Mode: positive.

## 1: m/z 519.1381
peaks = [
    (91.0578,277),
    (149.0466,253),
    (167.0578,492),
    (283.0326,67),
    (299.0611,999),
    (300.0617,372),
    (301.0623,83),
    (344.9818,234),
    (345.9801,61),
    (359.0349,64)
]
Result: Reads as siloxane background ion. Estimated probability 0.95. Eluted at 10 s.

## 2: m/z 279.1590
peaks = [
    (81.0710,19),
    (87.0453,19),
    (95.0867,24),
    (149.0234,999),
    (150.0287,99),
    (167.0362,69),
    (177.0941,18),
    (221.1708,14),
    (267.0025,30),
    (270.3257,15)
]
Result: Tentatively Dibutyl phthalate, CCCCOC(=O)c1ccccc1C(=O)OCCCC or a related isomer (C16H22O4, [M+H]+). Class: Benzene and substituted derivatives. A better scan would help confirm this. Estimated probability 0.58. Eluted at 11 s.
Chance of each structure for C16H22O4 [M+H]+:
  Dibutyl phthalate, CCCCOC(=O)c1ccccc1C(=O)OCCCC, p=0.58
  Diisobutyl phthalate, CC(C)COC(=O)c1ccccc1C(=O)OCC(C)C, p=0.10
  something else, p=0.32
Peak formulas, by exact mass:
  149.0234 C8H5O3+ (C8H18O lost)

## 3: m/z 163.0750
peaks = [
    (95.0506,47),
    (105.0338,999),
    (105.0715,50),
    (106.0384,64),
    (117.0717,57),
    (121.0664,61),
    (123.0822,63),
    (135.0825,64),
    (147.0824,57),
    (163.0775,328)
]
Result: Ion formula C10H11O2+; adduct and structure open. A better scan would help confirm this. Estimated probability 0.97. Eluted at 11 s.
Chance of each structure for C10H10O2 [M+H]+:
  Benzoylacetone, CC(=O)CC(=O)c1ccccc1, p=0.24
  Allyl benzoate, C=CCOC(=O)c1ccccc1, p=0.06
  something else, p=0.70
Peak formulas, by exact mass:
  105.0338 C7H5O+ (C3H6O lost)
  163.0775 precursor

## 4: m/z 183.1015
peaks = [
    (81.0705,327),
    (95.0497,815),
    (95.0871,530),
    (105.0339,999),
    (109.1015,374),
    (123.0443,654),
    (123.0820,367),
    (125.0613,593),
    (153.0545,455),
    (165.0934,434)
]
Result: Likely formula C10H14O3 ([M+H]+, ion C10H15O3+). Eluted at 11 s.

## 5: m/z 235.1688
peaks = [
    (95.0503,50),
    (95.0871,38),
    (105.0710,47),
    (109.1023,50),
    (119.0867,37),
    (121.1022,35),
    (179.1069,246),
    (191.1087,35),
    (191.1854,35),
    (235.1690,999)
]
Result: [M+H]+ of C15H22O2, probably 3,5-Ditert-butyl-4-hydroxybenzaldehyde, CC(C)(C)c1cc(C=O)cc(C(C)(C)C)c1O. Estimated probability 0.82. Eluted at 16 s.
Chance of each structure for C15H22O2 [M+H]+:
  3,5-Ditert-butyl-4-hydroxybenzaldehyde, CC(C)(C)c1cc(C=O)cc(C(C)(C)C)c1O, p=0.82
  something else, p=0.18
Peak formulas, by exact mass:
  109.1023 C8H13+ (C7H10O2 lost)
  121.1022 C9H13+ (C6H10O2 lost)
  179.1069 C11H15O2+ (piece *c1cc(C=O)cc(C(C)(C)C)c1O)
  235.1690 precursor

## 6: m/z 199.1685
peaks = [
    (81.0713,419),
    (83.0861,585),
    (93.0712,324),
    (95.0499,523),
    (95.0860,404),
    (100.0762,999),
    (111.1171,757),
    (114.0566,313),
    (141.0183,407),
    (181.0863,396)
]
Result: Ion formula C12H23O2+; adduct and structure open. Eluted at 18 s.

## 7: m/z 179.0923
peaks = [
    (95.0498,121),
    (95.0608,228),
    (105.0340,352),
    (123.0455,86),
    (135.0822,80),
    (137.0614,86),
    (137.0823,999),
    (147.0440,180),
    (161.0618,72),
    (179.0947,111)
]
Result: Best ion formula, uncertain: C8H11N4O+. A better scan would help confirm this. Estimated probability 0.78. Eluted at 19 s.
Peak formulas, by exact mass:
  95.0498 C6H7O+ (C2H4N4 lost)
  95.0608 C5H7N2+ (C3H4N2O lost)
  137.0823 C6H9N4+ (C2H2O lost)
  179.0947 precursor

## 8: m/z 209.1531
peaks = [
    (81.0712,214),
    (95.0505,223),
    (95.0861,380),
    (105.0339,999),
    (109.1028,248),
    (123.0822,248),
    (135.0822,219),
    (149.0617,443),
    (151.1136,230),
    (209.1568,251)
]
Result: Ion formula C13H21O2+; adduct and structure open. A better scan would help confirm this. Eluted at 20 s.

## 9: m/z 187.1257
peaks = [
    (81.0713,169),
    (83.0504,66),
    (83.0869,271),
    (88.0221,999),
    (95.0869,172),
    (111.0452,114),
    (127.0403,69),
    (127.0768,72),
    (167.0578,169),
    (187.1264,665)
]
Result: Likely formula C9H18N2S ([M+H]+, ion C9H19N2S+). A better scan would help confirm this. Estimated probability 0.86. Eluted at 21 s.
Chance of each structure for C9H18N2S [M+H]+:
  3-cyclohexyl-1,1-dimethylthiourea, CN(C)C(=S)NC1CCCCC1, p=0.12
  something else, p=0.88
Peak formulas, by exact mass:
  88.0221 C3H6NS+ (C6H13N lost)
  187.1264 precursor

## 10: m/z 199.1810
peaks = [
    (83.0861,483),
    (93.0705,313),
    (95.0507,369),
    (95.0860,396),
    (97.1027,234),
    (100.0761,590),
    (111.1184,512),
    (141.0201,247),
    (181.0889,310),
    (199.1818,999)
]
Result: Best ion formula, uncertain: C11H23N2O+. This ion alone may not settle the call. Eluted at 22 s.

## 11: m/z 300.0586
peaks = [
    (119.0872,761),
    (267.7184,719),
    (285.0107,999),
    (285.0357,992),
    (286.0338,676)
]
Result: Reads as siloxane background ion. A better scan would help confirm this. Estimated probability 0.93. Eluted at 23 s.

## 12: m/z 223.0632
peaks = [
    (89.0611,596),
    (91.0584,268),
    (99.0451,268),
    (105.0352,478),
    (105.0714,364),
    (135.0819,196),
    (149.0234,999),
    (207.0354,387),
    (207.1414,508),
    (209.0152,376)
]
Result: Reads as inorganic or metal-containing ion. A better scan would help confirm this. Estimated probability 0.73. Eluted at 24 s.

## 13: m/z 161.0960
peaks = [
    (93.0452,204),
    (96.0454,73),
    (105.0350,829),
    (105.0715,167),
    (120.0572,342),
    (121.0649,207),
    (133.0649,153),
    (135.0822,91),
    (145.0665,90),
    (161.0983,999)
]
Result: Losses from the precursor: C2H4 to 133.0649. By mass alone: 121.0649 C8H9O+, 93.0452 C5H5N2+. No confident formula. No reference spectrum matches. Eluted at 24 s.

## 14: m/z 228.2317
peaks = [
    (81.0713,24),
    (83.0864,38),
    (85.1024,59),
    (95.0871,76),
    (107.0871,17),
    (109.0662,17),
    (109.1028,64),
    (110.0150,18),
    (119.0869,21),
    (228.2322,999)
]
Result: Best ion formula, uncertain: C14H30NO+. Eluted at 25 s.

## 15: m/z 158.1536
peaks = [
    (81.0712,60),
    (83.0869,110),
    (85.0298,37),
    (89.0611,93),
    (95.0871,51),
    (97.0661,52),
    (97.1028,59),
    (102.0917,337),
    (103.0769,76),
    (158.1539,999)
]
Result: Likely formula C9H19NO ([M+H]+, ion C9H20NO+). Eluted at 26 s.

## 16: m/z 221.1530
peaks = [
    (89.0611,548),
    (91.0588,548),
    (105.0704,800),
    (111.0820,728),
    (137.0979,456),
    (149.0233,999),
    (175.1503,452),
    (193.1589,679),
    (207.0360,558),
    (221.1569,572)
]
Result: The ion at 111.0820 would be the monomer if this is a proton-bound dimer. Losses from the precursor: CO to 193.1589. By mass alone: 105.0704 C8H9+. No confident formula. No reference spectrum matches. Eluted at 27 s.

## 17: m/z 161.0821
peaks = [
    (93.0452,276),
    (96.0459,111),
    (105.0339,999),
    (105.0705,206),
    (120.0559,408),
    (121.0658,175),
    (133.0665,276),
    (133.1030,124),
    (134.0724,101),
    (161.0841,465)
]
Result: Best ion formula, uncertain: C8H9N4+. Eluted at 29 s.

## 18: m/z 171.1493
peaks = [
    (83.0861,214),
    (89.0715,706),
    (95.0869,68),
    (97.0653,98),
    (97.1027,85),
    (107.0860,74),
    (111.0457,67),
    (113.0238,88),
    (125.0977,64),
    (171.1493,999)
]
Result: Likely formula C9H18N2O ([M+H]+, ion C9H19N2O+). Estimated probability 0.88. Eluted at 30 s.
Chance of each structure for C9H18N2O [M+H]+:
  3-Cyclohexyl-1,1-dimethylurea, CN(C)C(=O)NC1CCCCC1, p=0.24
  1-Cyclohexyl-3-ethylurea, CCNC(=O)NC1CCCCC1, p=0.05
  something else, p=0.71
Peak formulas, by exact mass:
  83.0861 C6H11+ (C3H8N2O lost)
  89.0715 C3H9N2O+ (C6H10 lost)
  97.0653 C6H9O+ (C3H10N2 lost)
  107.0860 C8H11+ (CH8N2O lost)
  171.1493 precursor

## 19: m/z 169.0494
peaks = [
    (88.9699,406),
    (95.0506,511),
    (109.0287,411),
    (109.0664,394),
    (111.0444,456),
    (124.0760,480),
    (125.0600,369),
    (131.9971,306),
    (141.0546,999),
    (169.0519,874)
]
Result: Losses from the precursor: CO to 141.0546, CO2 to 125.0600, C2H4O2 to 109.0287. By mass alone: 141.0546 C7H9O3+, 125.0600 C7H9O2+, 111.0444 C6H7O2+, 109.0287 C6H5O2+. No confident formula. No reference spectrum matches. Eluted at 31 s.

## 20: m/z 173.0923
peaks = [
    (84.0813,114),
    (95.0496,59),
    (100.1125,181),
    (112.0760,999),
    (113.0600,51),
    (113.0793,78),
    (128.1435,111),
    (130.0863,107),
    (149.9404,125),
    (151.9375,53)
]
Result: Likely formula C7H12N2O3 ([M+H]+, ion C7H13N2O3+). Estimated probability 0.86. Eluted at 31 s.
Peak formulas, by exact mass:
  84.0813 C5H10N+ (C2H3NO3 lost)
  95.0496 C6H7O+ (CH6N2O2 lost)
  112.0760 C6H10NO+ (CH3NO2 lost)
  113.0600 C6H9O2+ (CH4N2O lost)
  130.0863 C6H12NO2+ (HNCO lost)

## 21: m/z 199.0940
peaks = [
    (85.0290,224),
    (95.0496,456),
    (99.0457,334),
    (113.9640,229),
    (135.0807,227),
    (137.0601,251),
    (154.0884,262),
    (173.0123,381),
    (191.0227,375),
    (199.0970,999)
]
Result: No confident formula. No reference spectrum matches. Eluted at 32 s.

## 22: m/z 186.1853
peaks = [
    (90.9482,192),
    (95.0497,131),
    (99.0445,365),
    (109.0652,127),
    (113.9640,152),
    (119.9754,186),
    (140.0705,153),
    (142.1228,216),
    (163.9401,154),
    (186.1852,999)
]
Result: Reads as inorganic or metal-containing ion. A better scan would help confirm this. Estimated probability 0.78. Eluted at 32 s.

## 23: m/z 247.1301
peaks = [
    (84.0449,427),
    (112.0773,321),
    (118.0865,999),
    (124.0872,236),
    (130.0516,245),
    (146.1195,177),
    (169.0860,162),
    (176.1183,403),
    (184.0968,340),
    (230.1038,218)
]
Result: Best ion formula, uncertain: C13H20NaO3+. This ion alone may not settle the call. Some main peaks are unassigned, so the spectrum may be mixed. Eluted at 32 s.

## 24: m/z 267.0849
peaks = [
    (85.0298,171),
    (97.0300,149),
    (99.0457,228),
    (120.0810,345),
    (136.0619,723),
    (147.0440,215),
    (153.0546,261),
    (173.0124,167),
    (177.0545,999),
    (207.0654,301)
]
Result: Losses from the precursor: C2H4O2 to 207.0654. By mass alone: 153.0546 C8H9O3+, 136.0619 C5H6N5+, 120.0810 C8H10N+. Possible markers: 136.0619 (protonated adenine), 120.0810 (phenylalanine immonium). No confident formula. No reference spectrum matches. Eluted at 33 s.

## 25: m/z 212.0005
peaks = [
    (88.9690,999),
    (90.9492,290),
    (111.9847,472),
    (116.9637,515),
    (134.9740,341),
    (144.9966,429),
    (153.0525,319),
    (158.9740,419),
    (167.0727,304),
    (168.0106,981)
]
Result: Likely iron adduct ion: FeC7H10NO3+. Estimated probability 0.93. Eluted at 33 s.

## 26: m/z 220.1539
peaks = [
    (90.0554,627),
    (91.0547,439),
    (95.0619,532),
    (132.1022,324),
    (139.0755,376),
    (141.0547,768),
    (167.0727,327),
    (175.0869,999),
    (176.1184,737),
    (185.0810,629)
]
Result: Best ion formula, uncertain: C10H22NO4+. A better scan would help confirm this. Some main peaks are unassigned, so the spectrum may be mixed. Eluted at 35 s.

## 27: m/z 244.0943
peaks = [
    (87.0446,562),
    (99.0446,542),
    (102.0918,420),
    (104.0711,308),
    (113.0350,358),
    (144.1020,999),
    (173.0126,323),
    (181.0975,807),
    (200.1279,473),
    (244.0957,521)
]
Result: Ion formula C9H19KNO4+; adduct and structure open. This ion alone may not settle the call. Eluted at 35 s.

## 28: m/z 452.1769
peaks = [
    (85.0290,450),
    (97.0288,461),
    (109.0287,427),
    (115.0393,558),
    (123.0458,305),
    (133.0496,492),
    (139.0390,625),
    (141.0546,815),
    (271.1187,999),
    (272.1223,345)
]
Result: Best ion formula, uncertain: C18H30NO12+. Estimated probability 0.87. Eluted at 35 s.
Peak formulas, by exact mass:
  85.0290 C4H5O2+
  97.0288 C5H5O2+
  109.0287 C6H5O2+
  115.0393 C5H7O3+
  133.0496 C5H9O4+
  139.0390 C7H7O3+
  141.0546 C7H9O3+
  271.1187 C13H19O6+ (C5H11NO6 lost)

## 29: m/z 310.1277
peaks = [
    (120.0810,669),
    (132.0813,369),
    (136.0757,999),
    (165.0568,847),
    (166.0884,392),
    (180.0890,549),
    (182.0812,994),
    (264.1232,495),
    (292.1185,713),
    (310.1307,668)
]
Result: Ion formula C15H20NO6+; adduct and structure open. A better scan would help confirm this. Estimated probability 0.93. Eluted at 35 s.
Peak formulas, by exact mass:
  120.0810 C8H10N+ (C7H10O6 lost)
  132.0813 C9H10N+ (C6H10O6 lost)
  136.0757 C8H10NO+ (C7H10O5 lost)
  165.0568 C12H7N+•
  182.0812 C9H12NO3+ (C6H8O3 lost)
  264.1232 C14H18NO4+ (CH2O2 lost)
  292.1185 C15H18NO5+ (H2O lost)
  310.1307 precursor

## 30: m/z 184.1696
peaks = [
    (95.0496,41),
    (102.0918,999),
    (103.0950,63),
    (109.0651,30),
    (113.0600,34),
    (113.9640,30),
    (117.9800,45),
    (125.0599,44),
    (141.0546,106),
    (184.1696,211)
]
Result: Likely formula C11H21NO ([M+H]+, ion C11H22NO+). Estimated probability 0.75. Eluted at 35 s.
Peak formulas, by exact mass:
  95.0496 C6H7O+ (C5H15N lost)
  102.0918 C5H12NO+ (C6H10 lost)
  184.1696 precursor

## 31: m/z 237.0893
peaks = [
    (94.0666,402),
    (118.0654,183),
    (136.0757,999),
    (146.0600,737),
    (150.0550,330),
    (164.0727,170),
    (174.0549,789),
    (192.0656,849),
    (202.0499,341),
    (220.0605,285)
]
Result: Likely calcium adduct ion: CaC7H19NO5+. Estimated probability 0.56. Eluted at 36 s.

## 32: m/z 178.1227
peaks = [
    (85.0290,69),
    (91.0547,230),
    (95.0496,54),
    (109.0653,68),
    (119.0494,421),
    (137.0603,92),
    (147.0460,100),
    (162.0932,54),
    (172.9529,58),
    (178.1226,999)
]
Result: Best ion formula, uncertain: C11H16NO+. Estimated probability 0.87. Eluted at 37 s.
Peak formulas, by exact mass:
  91.0547 C7H7+ (C4H9NO lost)
  95.0496 C6H7O+ (C5H9N lost)
  109.0653 C7H9O+ (C4H7N lost)
  119.0494 C8H7O+ (C3H9N lost)
  178.1226 precursor

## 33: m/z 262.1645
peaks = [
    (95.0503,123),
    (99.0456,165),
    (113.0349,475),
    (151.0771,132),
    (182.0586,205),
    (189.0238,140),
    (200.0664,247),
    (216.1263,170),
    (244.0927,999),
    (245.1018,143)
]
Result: Ion formula C12H24NO5+; adduct and structure open. A better scan would help confirm this. Some main peaks are unassigned, so the spectrum may be mixed. Eluted at 37 s.

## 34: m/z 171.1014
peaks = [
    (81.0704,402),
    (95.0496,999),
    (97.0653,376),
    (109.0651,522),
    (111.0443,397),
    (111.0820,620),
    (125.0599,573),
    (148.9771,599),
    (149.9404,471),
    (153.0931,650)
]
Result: Likely formula C9H14O3 ([M+H]+, ion C9H15O3+). Eluted at 37 s.

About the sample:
Listed for the study as a whole: Homo sapiens, environmental samples
Mass spectrometer: Orbitrap (Q-Exactive)
Study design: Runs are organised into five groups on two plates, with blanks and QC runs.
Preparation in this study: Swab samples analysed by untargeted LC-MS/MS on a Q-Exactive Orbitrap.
Sample metadata: material: swab
Repository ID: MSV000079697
